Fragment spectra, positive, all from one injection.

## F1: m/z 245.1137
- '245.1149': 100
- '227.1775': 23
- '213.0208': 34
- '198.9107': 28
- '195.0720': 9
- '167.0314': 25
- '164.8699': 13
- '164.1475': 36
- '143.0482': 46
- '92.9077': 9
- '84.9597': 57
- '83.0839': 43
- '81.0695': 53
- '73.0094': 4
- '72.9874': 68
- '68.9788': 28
Unknown. RT = 14.2 min

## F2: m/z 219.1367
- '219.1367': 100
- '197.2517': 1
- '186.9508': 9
Tentative composition C14H19O2+. This scan alone may not settle the call. RT = 15.3 min

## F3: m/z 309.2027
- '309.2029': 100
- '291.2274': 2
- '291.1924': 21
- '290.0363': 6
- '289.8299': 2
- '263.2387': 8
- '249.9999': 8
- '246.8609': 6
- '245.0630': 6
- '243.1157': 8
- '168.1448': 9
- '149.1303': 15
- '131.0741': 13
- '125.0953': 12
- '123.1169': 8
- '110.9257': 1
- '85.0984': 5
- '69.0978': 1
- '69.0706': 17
Neutral losses: H2O to 291.1924. RT = 15.5 min

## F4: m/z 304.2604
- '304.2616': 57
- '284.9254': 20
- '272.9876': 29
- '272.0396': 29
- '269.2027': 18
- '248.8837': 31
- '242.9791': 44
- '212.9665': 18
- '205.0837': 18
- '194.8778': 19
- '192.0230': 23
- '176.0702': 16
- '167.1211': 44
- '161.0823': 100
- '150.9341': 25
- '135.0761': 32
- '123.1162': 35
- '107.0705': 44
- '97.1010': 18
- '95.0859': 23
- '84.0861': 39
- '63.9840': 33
Tentative composition C18H35NNaO+. This ion alone may not settle the call. Some main peaks are unassigned, so the spectrum may be mixed. RT = 15.5 min

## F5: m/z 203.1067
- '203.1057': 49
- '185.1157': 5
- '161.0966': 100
Tentative composition C13H15O2+. This scan alone may not settle the call. RT = 15.1 min

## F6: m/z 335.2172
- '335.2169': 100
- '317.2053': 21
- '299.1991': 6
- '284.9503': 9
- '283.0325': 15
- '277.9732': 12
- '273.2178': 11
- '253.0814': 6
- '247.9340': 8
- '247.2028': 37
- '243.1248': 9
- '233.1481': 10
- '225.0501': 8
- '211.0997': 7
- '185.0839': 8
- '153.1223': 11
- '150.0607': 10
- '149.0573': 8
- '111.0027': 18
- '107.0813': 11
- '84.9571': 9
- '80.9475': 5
Tentative composition C18H32NaO4+. RT = 14.2 min

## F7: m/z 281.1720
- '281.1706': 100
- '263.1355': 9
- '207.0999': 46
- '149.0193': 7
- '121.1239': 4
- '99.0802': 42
Tentative composition C14H26NaO4+. This scan alone may not settle the call. RT = 15.6 min

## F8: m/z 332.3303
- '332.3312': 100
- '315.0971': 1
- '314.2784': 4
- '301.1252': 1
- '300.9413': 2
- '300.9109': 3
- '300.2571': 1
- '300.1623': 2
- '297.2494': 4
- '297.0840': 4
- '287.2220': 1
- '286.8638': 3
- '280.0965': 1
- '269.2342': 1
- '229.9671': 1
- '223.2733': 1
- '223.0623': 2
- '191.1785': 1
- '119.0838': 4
Composition C23H42N+; not identified further. This scan alone may not settle the call. RT = 15.2 min

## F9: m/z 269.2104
- '269.2110': 100 "C16H29O3+ (precursor)"
- '251.2003': 23 "C16H27O2+"
- '251.1275': 2
- '237.0532': 4
- '236.9445': 12
- '233.1872': 4 "C16H25O+"
- '225.1399': 2
- '214.9169': 2
- '204.8908': 1
- '161.1297': 5
- '147.1118': 3
- '141.0679': 1
- '109.1027': 3
Tentative composition C16H29O3+. RT = 15.1 min

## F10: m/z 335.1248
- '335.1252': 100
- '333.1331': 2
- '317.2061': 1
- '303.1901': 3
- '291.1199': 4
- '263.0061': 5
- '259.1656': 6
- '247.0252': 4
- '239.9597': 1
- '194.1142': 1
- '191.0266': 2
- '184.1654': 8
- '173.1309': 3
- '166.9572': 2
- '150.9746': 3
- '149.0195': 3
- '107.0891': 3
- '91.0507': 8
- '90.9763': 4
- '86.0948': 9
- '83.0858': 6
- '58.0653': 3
No confident match or formula. RT = 15.6 min

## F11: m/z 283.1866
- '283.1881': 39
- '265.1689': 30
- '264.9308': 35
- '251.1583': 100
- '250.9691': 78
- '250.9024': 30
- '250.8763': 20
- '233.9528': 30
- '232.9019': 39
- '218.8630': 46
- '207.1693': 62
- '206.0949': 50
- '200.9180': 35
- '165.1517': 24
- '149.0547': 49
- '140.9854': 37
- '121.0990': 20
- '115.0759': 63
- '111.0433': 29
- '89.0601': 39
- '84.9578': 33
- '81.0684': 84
Tentative composition C14H28NaO4+. Some main peaks are unassigned, so the spectrum may be mixed. RT = 14.5 min

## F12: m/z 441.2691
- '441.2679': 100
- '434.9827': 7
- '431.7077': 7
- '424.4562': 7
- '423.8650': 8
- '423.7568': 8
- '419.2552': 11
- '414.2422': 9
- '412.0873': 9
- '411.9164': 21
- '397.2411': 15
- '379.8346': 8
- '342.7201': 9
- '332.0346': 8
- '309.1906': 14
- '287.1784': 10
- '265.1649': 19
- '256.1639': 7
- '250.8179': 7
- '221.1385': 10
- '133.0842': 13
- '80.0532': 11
Tentative composition C20H41O10+. RT = 14.7 min

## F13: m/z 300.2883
- '283.2772': 8
- '282.2775': 100 "C18H36NO+"
- '264.2672': 23 "C18H34N+"
- '254.2760': 5
- '252.2699': 19
- '249.9304': 12
- '245.0796': 14
- '240.8766': 8
- '211.2256': 7
- '210.2185': 8
- '201.1633': 6
- '159.0780': 5
- '146.9983': 10
- '124.1189': 7
- '110.0951': 9 "C7H12N+"
- '93.0676': 10
- '85.1009': 26 "C6H13+"
- '83.0863': 30
- '79.0523': 11
- '69.0678': 11
- '67.0578': 15
- '56.0489': 20 "C3H6N+"
Likely formula C18H37NO2 ([M+H]+, ion C18H38NO2+). This scan alone may not settle the call. RT = 15.6 min

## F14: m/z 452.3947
- '452.3913': 19 "C24H54NO6+ (precursor)"
- '421.9412': 8
- '420.2686': 17
- '393.1839': 12
- '389.2516': 6
- '389.1741': 13
- '385.1696': 7
- '369.8340': 8
- '341.2123': 6
- '329.2077': 8
- '324.1132': 6
- '323.1832': 8
- '239.1474': 67 "C10H23O6+"
- '221.1320': 14
- '177.1116': 27
- '133.0834': 100
- '120.0902': 6
- '119.0862': 38
- '115.0601': 7
- '111.0810': 14 "C7H11O+"
- '89.0593': 93
- '57.0679': 9
Tentative composition C24H54NO6+. This scan alone may not settle the call. RT = 15.6 min.
Candidates for C24H50O6 [M+NH4]+, with the chance of each: CCCCCCCCCCCCCCOCCOCCOCCOCCOCCO (46%); none of these (54%)

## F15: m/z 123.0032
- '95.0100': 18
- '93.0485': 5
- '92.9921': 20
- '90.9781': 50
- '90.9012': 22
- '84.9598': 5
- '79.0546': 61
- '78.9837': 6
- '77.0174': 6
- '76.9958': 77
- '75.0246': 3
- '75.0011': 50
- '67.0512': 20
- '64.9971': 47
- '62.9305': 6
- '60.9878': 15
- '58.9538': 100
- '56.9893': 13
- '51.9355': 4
Reads as inorganic or metal-containing ion. This scan alone may not settle the call. RT = 14.2 min

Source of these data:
Organism or sample type: Mus musculus
Acquired on: 6545 Q-TOF LC/MS
Treatment: ARDS, LPS
Extract: chloroform-methanol-water (1:3:1)
Material: bronchoalveolar lavage fluid
Latitude and longitude as deposited: 40.00 N, 83.02 W
Health: ARDS
Project: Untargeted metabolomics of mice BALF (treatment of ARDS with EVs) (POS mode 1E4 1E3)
